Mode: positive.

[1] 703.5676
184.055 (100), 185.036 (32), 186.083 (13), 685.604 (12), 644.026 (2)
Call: Best ion formula, uncertain: C47H75O4+. A better scan would help confirm this. Some main peaks are unassigned, so the spectrum may be mixed. RT 993 s.

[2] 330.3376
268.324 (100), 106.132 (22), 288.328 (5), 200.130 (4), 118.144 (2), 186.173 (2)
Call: Best ion formula, uncertain: C20H44NO2+. Some main peaks are unassigned, so the spectrum may be mixed. RT 998 s.

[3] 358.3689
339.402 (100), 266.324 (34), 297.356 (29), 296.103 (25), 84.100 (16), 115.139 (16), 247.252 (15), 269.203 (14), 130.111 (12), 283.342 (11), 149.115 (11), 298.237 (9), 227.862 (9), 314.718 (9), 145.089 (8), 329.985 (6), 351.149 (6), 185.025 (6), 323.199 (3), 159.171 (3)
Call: Best ion formula, uncertain: C22H48NO2+. RT 1000 s.

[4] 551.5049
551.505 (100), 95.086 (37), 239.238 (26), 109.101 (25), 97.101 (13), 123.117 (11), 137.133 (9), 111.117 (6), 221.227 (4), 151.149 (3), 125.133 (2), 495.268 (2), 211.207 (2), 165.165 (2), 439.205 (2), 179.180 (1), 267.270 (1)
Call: The ion is C35H67O4+. Class: Glycerolipids. RT 1001 s.
Fragment ions: 95.086 C7H11+; 97.101 C7H13+; 109.101 C8H13+; 111.117 C8H15+; 123.117 C9H15+; 125.133 C9H17+; 137.133 C10H17+; 151.149 C11H19+; 165.165 C12H21+; 211.207 C14H27O+; 221.227 C16H29+; 239.238 C16H31O+; 551.505 C35H67O4+ (precursor)

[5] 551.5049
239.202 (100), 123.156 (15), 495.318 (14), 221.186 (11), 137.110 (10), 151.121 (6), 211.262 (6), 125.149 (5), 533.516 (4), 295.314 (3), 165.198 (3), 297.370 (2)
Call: Best ion formula, uncertain: C35H67O4+. RT 1001 s.

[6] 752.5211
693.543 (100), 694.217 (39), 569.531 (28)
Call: The ion is C40H76NNaO8P+. A better scan would help confirm this. Some main peaks are unassigned, so the spectrum may be mixed. RT 1002 s.

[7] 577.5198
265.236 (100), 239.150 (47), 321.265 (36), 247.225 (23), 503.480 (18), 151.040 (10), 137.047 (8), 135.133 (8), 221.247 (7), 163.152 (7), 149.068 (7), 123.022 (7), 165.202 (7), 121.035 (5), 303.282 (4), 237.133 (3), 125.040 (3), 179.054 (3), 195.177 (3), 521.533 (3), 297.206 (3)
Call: Best ion formula, uncertain: C37H69O4+. A better scan would help confirm this. Some main peaks are unassigned, so the spectrum may be mixed. RT 1005 s.

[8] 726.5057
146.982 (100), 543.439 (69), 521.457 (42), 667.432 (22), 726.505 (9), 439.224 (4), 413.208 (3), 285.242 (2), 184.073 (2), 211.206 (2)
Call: C38H74NNaO8P+; most likely C38H74NO8P as [M+Na]+. No structure assigned. Class: Glycerophospholipids. RT 1005 s.
Fragment ions: 146.982 C2H5NaO4P+; 521.457 C33H61O4+; 543.439 C33H60NaO4+; 667.432 C35H65NaO8P+ (C3H9N lost); 726.505 C38H74NNaO8P+ (precursor)

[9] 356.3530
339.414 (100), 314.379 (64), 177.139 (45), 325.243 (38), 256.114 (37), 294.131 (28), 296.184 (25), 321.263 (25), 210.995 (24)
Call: The ion is C22H46NO2+. Some main peaks are unassigned, so the spectrum may be mixed. RT 1006 s.

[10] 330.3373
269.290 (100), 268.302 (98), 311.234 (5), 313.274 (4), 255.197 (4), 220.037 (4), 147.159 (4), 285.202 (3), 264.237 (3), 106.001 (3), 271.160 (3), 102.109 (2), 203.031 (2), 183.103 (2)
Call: The ion is C20H44NO2+. Some main peaks are unassigned, so the spectrum may be mixed. RT 1007 s.

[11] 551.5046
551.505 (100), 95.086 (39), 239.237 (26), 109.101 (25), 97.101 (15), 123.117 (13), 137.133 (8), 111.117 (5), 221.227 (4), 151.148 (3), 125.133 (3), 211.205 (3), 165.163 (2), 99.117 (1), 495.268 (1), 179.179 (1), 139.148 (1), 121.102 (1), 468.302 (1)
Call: The ion is C35H67O4+. Class: Glycerolipids. RT 1009 s.
Fragment ions: 95.086 C7H11+; 97.101 C7H13+; 109.101 C8H13+; 111.117 C8H15+; 123.117 C9H15+; 125.133 C9H17+; 137.133 C10H17+; 151.148 C11H19+; 211.205 C14H27O+; 221.227 C16H29+; 239.237 C16H31O+; 551.505 C35H67O4+ (precursor)

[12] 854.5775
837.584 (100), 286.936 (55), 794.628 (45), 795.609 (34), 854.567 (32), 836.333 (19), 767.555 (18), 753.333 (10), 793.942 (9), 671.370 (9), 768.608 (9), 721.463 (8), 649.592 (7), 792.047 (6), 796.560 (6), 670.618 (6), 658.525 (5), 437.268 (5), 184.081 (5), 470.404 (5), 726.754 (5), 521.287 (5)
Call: Best ion formula, uncertain: C43H85NO13P+. A better scan would help confirm this. Some main peaks are unassigned, so the spectrum may be mixed. RT 1011 s.

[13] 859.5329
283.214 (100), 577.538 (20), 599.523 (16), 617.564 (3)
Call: Best ion formula, uncertain: C43H81NaO13P+. A better scan would help confirm this. RT 1012 s.

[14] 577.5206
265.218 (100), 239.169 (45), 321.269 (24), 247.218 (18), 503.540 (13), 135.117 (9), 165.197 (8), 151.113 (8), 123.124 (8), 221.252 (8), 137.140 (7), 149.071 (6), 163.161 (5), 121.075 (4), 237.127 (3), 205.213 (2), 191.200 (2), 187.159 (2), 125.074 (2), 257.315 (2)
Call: The ion is C37H69O4+. A better scan would help confirm this. Some main peaks are unassigned, so the spectrum may be mixed. RT 1013 s.

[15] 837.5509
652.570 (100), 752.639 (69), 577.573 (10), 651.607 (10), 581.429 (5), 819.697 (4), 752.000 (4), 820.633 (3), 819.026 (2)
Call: Best ion formula, uncertain: C43H82O13P+. Another ion of the same compound would help confirm this. RT 1014 s.

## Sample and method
Organism: Homo sapiens
Mass spectrometer: LTQ Orbitrap Velos
Time: 48 h
Material: cells
Strain: HEK293T
Treatment: viral protein NSP4 plasmid
Project: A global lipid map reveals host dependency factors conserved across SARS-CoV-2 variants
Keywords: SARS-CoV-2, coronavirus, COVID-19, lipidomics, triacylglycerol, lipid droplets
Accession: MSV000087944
